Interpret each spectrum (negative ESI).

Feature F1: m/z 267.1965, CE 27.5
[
pico 57.034 intens. 4 "C3H5O-"
pico 59.014 intens. 2 "C2H3O2-"
pico 69.035 intens. 1
pico 69.953 intens. 2
pico 69.957 intens. 1
pico 85.066 intens. 1
pico 95.050 intens. 2 "C6H7O-"
pico 97.066 intens. 10 "C6H9O-"
pico 99.082 intens. 2 "C6H11O-"
pico 113.097 intens. 8 "C7H13O-"
pico 125.061 intens. 2 "C7H9O2-"
pico 127.077 intens. 1
pico 143.071 intens. 40 "C7H11O3-"
pico 144.075 intens. 1
pico 151.113 intens. 2 "C10H15O-"
pico 157.087 intens. 1
pico 205.196 intens. 1
pico 223.208 intens. 1
pico 249.186 intens. 37 "C16H25O2-"
pico 250.188 intens. 3
pico 267.196 intens. 100 "C16H27O3- precursor"
]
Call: A weak lead: FA 16:2;O, C16H28O3, [M-H]-.

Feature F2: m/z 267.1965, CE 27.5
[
pico 57.034 intens. 1
pico 59.014 intens. 2 "C2H3O2-"
pico 71.014 intens. 1
pico 73.029 intens. 1
pico 83.050 intens. 1
pico 85.066 intens. 1
pico 97.066 intens. 2 "C6H9O-"
pico 99.081 intens. 2 "C6H11O-"
pico 113.097 intens. 1 "C7H13O-"
pico 121.030 intens. 1
pico 122.038 intens. 2
pico 125.061 intens. 2 "C7H9O2-"
pico 143.071 intens. 26 "C7H11O3-"
pico 171.102 intens. 1
pico 179.144 intens. 1
pico 195.139 intens. 7 "C12H19O2-"
pico 209.045 intens. 1
pico 220.229 intens. 1
pico 223.171 intens. 1
pico 223.207 intens. 1
pico 249.147 intens. 1
pico 249.186 intens. 13 "C16H25O2-"
pico 250.190 intens. 1
pico 265.180 intens. 1
pico 267.196 intens. 100 "C16H27O3- precursor"
]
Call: A weak lead: FA 16:2;O, C16H28O3, [M-H]-.

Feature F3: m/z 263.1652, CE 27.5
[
pico 55.019 intens. 2
pico 59.014 intens. 11 "C2H3O2-"
pico 71.014 intens. 2
pico 71.050 intens. 77 "C4H7O-"
pico 83.050 intens. 2
pico 97.066 intens. 29 "C6H9O-"
pico 101.024 intens. 2
pico 111.082 intens. 2
pico 123.082 intens. 4 "C8H11O-"
pico 135.118 intens. 5 "C10H15-"
pico 147.118 intens. 2
pico 153.092 intens. 2
pico 165.129 intens. 3
pico 179.108 intens. 3
pico 191.107 intens. 7 "C12H15O2-"
pico 201.165 intens. 2
pico 206.094 intens. 2
pico 207.139 intens. 5 "C13H19O2-"
pico 219.175 intens. 15 "C15H23O-"
pico 245.155 intens. 2
pico 263.165 intens. 100 "C16H23O3- precursor"
]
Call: A weak lead: FA 16:4;O, C16H24O3, [M-H]-.

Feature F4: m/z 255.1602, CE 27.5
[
pico 57.034 intens. 6 "C3H5O-"
pico 58.006 intens. 3
pico 59.014 intens. 38 "C2H3O2-"
pico 69.034 intens. 2 "C4H5O-"
pico 71.014 intens. 35 "C3H3O2-"
pico 71.050 intens. 18 "C4H7O-"
pico 73.029 intens. 30 "C3H5O2-"
pico 73.066 intens. 1
pico 81.035 intens. 2 "C5H5O-"
pico 83.050 intens. 8 "C5H7O-"
pico 85.029 intens. 2 "C4H5O2-"
pico 85.066 intens. 2 "C5H9O-"
pico 87.045 intens. 2 "C4H7O2-"
pico 87.064 intens. 1
pico 93.035 intens. 1
pico 95.050 intens. 1
pico 97.030 intens. 10 "C5H5O2-"
pico 99.045 intens. 5 "C5H7O2-"
pico 101.061 intens. 25 "C5H9O2-"
pico 115.040 intens. 10 "C5H7O3-"
pico 115.076 intens. 1
pico 121.102 intens. 3 "C9H13-"
pico 123.081 intens. 1
pico 127.040 intens. 3 "C6H7O3-"
pico 137.097 intens. 3 "C9H13O-"
pico 145.051 intens. 35 "C6H9O4-"
pico 165.128 intens. 1
pico 175.149 intens. 3
pico 191.144 intens. 1
pico 193.160 intens. 2 "C13H21O-"
pico 219.140 intens. 2 "C14H19O2-"
pico 237.149 intens. 23
pico 237.172 intens. 1
pico 238.153 intens. 1
pico 253.143 intens. 1
pico 255.160 intens. 100 "C14H23O4- precursor"
]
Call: A weak lead: FA 14:2;O2, C14H24O4, [M-H]-.

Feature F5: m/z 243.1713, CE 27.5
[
pico 66.035 intens. 1
pico 82.066 intens. 5 "C5H8N-"
pico 109.017 intens. 9 "C5H3NO2-•"
pico 110.025 intens. 3 "C5H4NO2-"
pico 112.077 intens. 1
pico 129.104 intens. 5 "C6H13N2O-"
pico 130.087 intens. 50 "C6H12NO2-"
pico 182.155 intens. 5 "C11H20NO-"
pico 199.182 intens. 28 "C11H23N2O-"
pico 225.113 intens. 1
pico 243.171 intens. 100 "C12H23N2O3- precursor"
]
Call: C12H23N2O3-; most likely C12H24N2O3 as [M-H]-. No structure assigned.
Possible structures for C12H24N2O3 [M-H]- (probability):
  Leucylleucine, CC(C)CC(N)C(=O)NC(CC(C)C)C(=O)O 30%
  H-Leu-Ile-OH, CCC(C)C(NC(=O)C(N)CC(C)C)C(=O)O 13%
  H-Ile-Leu-OH, CCC(C)C(N)C(=O)NC(CC(C)C)C(=O)O 5%
  Isoleucylisoleucine, CCC(C)C(N)C(=O)NC(C(=O)O)C(C)CC 4%
  not listed 48%

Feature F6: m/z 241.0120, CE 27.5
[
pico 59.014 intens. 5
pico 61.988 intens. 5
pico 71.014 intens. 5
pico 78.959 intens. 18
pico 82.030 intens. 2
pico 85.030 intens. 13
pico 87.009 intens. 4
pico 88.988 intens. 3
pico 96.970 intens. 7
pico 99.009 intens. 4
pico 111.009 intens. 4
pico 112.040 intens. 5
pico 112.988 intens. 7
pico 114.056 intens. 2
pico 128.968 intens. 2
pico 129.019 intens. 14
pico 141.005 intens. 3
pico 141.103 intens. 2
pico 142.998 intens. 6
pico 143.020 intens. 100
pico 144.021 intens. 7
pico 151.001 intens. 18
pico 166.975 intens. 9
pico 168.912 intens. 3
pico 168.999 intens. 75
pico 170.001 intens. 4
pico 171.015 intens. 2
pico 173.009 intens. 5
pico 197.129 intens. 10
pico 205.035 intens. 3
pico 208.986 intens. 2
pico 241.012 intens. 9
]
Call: Tentative composition C6H10O8P-.

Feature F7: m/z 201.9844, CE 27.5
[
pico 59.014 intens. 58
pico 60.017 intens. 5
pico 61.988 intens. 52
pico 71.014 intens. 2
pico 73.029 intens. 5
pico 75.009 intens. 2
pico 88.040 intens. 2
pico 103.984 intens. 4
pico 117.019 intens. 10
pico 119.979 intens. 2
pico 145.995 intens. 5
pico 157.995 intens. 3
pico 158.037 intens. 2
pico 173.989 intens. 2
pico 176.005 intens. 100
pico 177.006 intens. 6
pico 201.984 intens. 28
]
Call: No confident formula. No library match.

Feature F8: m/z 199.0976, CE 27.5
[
pico 57.034 intens. 5 "C3H5O-"
pico 58.006 intens. 8
pico 59.014 intens. 10 "C2H3O2-"
pico 61.988 intens. 8
pico 68.998 intens. 3
pico 69.034 intens. 6 "C4H5O-"
pico 71.014 intens. 6 "C3H3O2-"
pico 71.050 intens. 8 "C4H7O-"
pico 73.029 intens. 30 "C3H5O2-"
pico 83.014 intens. 3
pico 83.050 intens. 8 "C5H7O-"
pico 84.022 intens. 6
pico 85.029 intens. 6 "C4H5O2-"
pico 92.998 intens. 5
pico 99.045 intens. 4
pico 109.066 intens. 4
pico 111.009 intens. 5 "C5H3O3-"
pico 113.025 intens. 9 "C5H5O3-"
pico 123.082 intens. 4 "C8H11O-"
pico 125.061 intens. 9 "C7H9O2-"
pico 125.097 intens. 14 "C8H13O-"
pico 127.040 intens. 6 "C6H7O3-"
pico 127.113 intens. 12 "C8H15O-"
pico 135.081 intens. 6 "C9H11O-"
pico 136.988 intens. 3
pico 137.097 intens. 25 "C9H13O-"
pico 143.108 intens. 4
pico 151.076 intens. 4
pico 153.093 intens. 9 "C9H13O2-"
pico 155.108 intens. 95 "C9H15O2-"
pico 156.102 intens. 15
pico 162.839 intens. 5
pico 164.836 intens. 4
pico 171.103 intens. 58 "C9H15O3-"
pico 181.088 intens. 14 "C10H13O3-"
pico 199.098 intens. 100 "C10H15O4- precursor"
]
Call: Tentative composition C10H15O4-. This spectrum alone may not be enough to confirm it.

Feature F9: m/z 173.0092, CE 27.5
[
pico 57.034 intens. 4
pico 59.014 intens. 16 "C2H3O2-"
pico 60.993 intens. 6 "CHO3-"
pico 61.988 intens. 5
pico 67.019 intens. 25 "C4H3O-"
pico 68.998 intens. 15 "C3HO2-"
pico 69.035 intens. 7
pico 71.014 intens. 13 "C3H3O2-"
pico 72.993 intens. 24 "C2HO3-"
pico 73.029 intens. 43 "C3H5O2-"
pico 75.009 intens. 37 "C2H3O3-"
pico 81.034 intens. 2
pico 83.050 intens. 6
pico 85.029 intens. 5 "C4H5O2-"
pico 89.024 intens. 11 "C3H5O3-"
pico 93.035 intens. 100
pico 96.993 intens. 3
pico 99.009 intens. 6 "C4H3O3-"
pico 99.045 intens. 2
pico 101.024 intens. 12 "C4H5O3-"
pico 109.030 intens. 3
pico 111.009 intens. 11 "C5H3O3-"
pico 111.045 intens. 13
pico 111.082 intens. 7
pico 112.988 intens. 62 "C4HO4-"
pico 117.019 intens. 15 "C4H5O4-"
pico 129.019 intens. 3
pico 129.112 intens. 3
pico 131.083 intens. 9
pico 131.091 intens. 2
pico 137.025 intens. 2
pico 140.983 intens. 6
pico 142.998 intens. 2
pico 145.014 intens. 93 "C5H5O5-"
pico 146.017 intens. 2
pico 173.009 intens. 18 "C6H5O6- precursor"
]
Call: The ion is C6H5O6-.

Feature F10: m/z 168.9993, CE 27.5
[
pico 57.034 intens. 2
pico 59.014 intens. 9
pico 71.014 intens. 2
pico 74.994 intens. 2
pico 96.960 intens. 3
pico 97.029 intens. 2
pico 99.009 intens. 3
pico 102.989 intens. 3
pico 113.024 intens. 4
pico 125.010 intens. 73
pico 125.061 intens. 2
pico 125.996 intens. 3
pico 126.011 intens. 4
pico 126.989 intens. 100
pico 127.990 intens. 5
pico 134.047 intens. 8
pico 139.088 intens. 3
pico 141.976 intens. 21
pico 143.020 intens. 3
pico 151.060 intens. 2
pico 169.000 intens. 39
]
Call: Likely magnesium adduct ion: MgC5H5O5-.

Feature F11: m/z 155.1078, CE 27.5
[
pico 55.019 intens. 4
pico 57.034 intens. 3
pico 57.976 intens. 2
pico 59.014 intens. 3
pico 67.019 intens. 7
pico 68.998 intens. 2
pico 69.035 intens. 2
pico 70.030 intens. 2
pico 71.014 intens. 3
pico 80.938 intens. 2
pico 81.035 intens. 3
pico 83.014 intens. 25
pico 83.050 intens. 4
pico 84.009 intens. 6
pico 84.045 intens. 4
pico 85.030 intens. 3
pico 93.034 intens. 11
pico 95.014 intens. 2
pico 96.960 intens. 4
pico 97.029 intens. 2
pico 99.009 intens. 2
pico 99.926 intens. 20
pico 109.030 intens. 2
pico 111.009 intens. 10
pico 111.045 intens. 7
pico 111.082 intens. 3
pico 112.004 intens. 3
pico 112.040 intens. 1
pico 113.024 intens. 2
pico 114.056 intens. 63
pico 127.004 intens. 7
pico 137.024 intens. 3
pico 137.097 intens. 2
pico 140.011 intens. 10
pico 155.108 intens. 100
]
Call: The ion is C9H15O2-.

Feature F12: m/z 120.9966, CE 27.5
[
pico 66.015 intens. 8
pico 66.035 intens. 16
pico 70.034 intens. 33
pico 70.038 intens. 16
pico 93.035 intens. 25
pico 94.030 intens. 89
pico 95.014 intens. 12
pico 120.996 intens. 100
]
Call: No confident formula. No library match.

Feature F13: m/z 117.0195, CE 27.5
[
pico 73.029 intens. 100 "C3H5O2-"
pico 74.033 intens. 3
pico 99.009 intens. 8 "C4H3O3-"
pico 117.019 intens. 11 "C4H5O4- precursor"
]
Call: [M-H]- of C4H6O4, probably Succinic acid, O=C(O)CCC(=O)O.
Possible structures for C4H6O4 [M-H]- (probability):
  Succinic acid, O=C(O)CCC(=O)O 73%
  not listed 27%

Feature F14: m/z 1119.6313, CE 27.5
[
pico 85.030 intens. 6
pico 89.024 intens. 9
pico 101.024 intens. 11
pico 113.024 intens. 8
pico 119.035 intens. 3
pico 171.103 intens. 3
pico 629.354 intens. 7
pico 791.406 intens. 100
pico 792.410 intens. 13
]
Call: Fragments with one fitting formula: 113.024 C5H5O3-, 101.024 C4H5O3-, 89.024 C3H5O3-, 85.030 C4H5O2-. No confident formula. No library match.

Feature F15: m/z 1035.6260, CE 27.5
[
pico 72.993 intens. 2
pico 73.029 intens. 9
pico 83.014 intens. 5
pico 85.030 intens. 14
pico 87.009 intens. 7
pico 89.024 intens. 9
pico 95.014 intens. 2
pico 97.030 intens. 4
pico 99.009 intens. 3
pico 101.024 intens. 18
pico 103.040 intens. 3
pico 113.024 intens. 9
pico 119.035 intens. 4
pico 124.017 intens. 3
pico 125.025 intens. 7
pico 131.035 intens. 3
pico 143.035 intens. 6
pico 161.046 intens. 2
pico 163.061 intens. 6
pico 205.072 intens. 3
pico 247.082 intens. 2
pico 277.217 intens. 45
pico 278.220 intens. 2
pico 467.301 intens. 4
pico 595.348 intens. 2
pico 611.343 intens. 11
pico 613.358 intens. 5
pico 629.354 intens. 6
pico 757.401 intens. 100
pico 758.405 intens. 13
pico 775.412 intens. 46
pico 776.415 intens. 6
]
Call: Fragments with one fitting formula: 125.025 C6H5O3-, 113.024 C5H5O3-, 101.024 C4H5O3-, 89.024 C3H5O3-, 87.009 C3H3O3-, 85.030 C4H5O2-, 83.014 C4H3O2-, 73.029 C3H5O2-. No confident formula. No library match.

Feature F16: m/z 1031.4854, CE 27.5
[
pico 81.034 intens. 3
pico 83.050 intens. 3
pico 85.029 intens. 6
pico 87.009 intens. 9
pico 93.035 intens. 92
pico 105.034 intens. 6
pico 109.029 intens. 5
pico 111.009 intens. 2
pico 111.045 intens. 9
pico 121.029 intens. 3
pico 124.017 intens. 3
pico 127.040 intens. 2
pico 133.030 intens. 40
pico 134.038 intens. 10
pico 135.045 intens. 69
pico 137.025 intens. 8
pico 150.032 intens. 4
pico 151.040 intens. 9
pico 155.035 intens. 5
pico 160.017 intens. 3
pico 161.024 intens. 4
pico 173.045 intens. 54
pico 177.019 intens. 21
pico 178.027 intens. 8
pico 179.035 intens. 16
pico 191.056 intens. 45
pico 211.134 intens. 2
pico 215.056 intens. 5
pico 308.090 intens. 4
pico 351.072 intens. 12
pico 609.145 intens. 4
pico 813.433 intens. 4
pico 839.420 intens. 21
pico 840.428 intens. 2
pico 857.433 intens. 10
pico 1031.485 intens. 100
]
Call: Fragments with one fitting formula: 111.045 C6H7O2-, 93.035 C6H5O-, 87.009 C3H3O3-, 85.029 C4H5O2-. Commonly read as 93.035 (phenolate), though other structures fit. No confident formula. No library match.

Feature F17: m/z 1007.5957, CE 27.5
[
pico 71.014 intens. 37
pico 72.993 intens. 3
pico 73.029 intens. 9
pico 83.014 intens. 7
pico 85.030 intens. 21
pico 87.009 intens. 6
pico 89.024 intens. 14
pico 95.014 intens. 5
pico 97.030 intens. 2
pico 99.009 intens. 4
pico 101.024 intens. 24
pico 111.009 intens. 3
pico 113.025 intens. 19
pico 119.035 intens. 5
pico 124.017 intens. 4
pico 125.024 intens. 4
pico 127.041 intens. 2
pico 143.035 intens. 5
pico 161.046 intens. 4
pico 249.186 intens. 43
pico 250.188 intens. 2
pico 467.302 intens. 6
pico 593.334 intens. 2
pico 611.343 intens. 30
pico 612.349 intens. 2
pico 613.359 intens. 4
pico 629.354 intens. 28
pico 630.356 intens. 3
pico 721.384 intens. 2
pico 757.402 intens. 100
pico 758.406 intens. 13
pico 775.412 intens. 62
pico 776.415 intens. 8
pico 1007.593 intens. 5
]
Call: Fragments with one fitting formula: 113.025 C5H5O3-, 101.024 C4H5O3-, 89.024 C3H5O3-, 87.009 C3H3O3-, 85.030 C4H5O2-, 83.014 C4H3O2-, 73.029 C3H5O2-, 71.014 C3H3O2-. Commonly read as 113.025 (hexuronic acid or hexose fragment), though other structures fit. No confident formula. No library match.

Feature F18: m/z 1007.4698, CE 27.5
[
pico 71.014 intens. 62 "C3H3O2-"
pico 72.993 intens. 6 "C2HO3-"
pico 73.030 intens. 21 "C3H5O2-"
pico 83.014 intens. 12 "C4H3O2-"
pico 85.030 intens. 42 "C4H5O2-"
pico 86.001 intens. 4
pico 87.009 intens. 15 "C3H3O3-"
pico 89.024 intens. 22 "C3H5O3-"
pico 95.014 intens. 7 "C5H3O2-"
pico 97.030 intens. 8 "C5H5O2-"
pico 99.009 intens. 6 "C4H3O3-"
pico 101.024 intens. 50 "C4H5O3-"
pico 103.040 intens. 4 "C4H7O3-"
pico 111.009 intens. 5 "C5H3O3-"
pico 113.024 intens. 33 "C5H5O3-"
pico 119.035 intens. 8 "C4H7O4-"
pico 124.017 intens. 14 "C6H4O3-•"
pico 125.025 intens. 6 "C6H5O3-"
pico 127.040 intens. 4 "C6H7O3-"
pico 143.035 intens. 7 "C6H7O4-"
pico 161.046 intens. 6 "C6H9O5-"
pico 467.300 intens. 5
pico 611.347 intens. 5 "C32H51O11-"
pico 613.361 intens. 6 "C32H53O11-"
pico 629.354 intens. 12
pico 757.401 intens. 36 "C38H61O15-"
pico 758.400 intens. 5
pico 775.411 intens. 50
pico 776.416 intens. 7
pico 817.423 intens. 13 "C40H65O17-"
pico 903.459 intens. 90 "C44H71O19-"
pico 904.464 intens. 18
pico 921.469 intens. 100
pico 922.473 intens. 18
pico 963.480 intens. 76 "C46H75O21-"
pico 964.483 intens. 17
]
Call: The ion is C47H75O23-.

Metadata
Study organism: Lycium chinense
MS platform: Q Exactive
Data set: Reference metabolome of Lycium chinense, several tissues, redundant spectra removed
